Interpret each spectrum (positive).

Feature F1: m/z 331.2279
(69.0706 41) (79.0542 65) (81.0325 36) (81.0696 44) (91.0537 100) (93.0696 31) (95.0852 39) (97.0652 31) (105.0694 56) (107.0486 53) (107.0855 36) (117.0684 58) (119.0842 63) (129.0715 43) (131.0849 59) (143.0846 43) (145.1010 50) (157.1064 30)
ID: Ion formula probably C21H31O3+. Observed at 505 s.
Peak formulas, by exact mass: m/z 145.1010 C11H13+; m/z 143.0846 C11H11+; m/z 131.0849 C10H11+; m/z 107.0855 C8H11+; m/z 107.0486 C7H7O+; m/z 105.0694 C8H9+; m/z 97.0652 C6H9O+; m/z 95.0852 C7H11+; m/z 93.0696 C7H9+; m/z 91.0537 C7H7+; m/z 81.0696 C6H9+; m/z 81.0325 C5H5O+; m/z 79.0542 C6H7+; m/z 69.0706 C5H9+

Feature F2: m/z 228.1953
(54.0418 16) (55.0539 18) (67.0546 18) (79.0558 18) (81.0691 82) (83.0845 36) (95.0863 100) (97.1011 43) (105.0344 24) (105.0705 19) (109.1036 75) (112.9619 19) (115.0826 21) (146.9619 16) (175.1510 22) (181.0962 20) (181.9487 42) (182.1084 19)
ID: Composition C13H26NO2+; not identified further. Much of the strong signal is not assigned to this ion. Observed at 505 s.

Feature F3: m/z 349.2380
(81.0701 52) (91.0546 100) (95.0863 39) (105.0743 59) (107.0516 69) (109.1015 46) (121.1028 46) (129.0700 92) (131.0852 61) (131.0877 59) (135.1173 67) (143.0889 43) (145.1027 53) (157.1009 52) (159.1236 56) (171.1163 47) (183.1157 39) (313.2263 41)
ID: Ion formula probably C21H33O4+. Observed at 498 s.

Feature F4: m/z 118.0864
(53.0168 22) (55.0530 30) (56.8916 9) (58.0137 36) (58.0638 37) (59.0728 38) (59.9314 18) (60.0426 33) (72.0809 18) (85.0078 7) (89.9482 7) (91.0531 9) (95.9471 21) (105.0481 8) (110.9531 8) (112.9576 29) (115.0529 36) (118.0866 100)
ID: Composition C5H12NO2+; not identified further. Observed at 503 s.

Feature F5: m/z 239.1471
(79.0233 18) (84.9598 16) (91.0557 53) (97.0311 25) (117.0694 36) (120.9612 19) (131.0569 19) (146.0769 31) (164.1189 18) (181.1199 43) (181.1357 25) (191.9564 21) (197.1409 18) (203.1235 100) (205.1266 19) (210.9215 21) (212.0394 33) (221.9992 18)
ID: No confident formula. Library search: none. Observed at 498 s.

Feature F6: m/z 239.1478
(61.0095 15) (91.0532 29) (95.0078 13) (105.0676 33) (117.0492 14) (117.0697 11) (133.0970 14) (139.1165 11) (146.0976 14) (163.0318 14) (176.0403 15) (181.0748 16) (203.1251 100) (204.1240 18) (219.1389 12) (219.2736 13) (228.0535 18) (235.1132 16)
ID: Low-mass fragments fit 133.0970 C5H13N2O2+. No confident formula. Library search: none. Observed at 499 s.

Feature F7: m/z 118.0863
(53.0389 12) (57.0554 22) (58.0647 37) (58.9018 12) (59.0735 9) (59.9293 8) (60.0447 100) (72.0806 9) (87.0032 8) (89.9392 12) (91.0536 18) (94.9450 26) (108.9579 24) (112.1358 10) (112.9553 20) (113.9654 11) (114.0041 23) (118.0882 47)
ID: Composition C5H12NO2+; not identified further. Observed at 503 s.

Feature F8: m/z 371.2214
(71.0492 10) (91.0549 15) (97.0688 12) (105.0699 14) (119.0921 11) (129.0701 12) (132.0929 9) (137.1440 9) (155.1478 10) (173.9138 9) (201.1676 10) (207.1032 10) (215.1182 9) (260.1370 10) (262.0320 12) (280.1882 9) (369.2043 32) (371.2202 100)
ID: Ion formula probably C23H31O4+. Observed at 504 s.

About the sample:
Species: Dictyotales
Mass spectrometer: UHPLC-ESI-MS qTof
Study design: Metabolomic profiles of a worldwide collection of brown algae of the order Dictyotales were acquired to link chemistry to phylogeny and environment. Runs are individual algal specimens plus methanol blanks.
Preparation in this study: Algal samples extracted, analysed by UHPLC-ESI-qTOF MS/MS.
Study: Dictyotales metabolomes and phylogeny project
